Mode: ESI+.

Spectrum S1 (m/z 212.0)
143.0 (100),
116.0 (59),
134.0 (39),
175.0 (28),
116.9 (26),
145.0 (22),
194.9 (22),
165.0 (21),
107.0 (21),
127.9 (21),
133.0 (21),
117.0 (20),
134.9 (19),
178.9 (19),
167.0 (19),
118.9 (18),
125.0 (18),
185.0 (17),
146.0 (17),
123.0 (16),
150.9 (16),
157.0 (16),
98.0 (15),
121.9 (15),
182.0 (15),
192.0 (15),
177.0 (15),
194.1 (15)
Reads as inorganic or metal-containing ion. Estimated probability 0.65. Retention time: 64 s.

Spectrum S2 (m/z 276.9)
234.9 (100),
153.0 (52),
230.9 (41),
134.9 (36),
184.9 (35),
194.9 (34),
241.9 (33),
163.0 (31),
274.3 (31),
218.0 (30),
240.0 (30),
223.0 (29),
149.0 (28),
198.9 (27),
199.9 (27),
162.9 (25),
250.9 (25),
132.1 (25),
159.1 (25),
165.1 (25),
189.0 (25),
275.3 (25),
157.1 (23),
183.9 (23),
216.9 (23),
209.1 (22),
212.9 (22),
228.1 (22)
Reads as inorganic or metal-containing ion. Estimated probability 0.65. Retention time: 67 s.

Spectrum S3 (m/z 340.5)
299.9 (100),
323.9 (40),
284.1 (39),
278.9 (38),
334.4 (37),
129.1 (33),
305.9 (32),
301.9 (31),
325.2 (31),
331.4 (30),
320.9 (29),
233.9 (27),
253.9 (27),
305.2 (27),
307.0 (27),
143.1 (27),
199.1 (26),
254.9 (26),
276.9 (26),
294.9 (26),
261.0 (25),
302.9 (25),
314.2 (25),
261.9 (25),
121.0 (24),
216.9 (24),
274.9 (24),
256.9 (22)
Reads as inorganic or metal-containing ion. Estimated probability 0.65. Retention time: 68 s.

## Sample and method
Species named by the depositors: Bryozoan and Tunicates
MS platform: maXis
Preparation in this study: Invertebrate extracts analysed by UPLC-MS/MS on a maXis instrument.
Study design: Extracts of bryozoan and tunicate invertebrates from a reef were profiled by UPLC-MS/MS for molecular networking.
Material: invertebrate extract (bryozoan or tunicate)
Method: UPLC-MS/MS, maXis
Project: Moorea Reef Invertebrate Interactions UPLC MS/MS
Tags: SILAC, Yeast
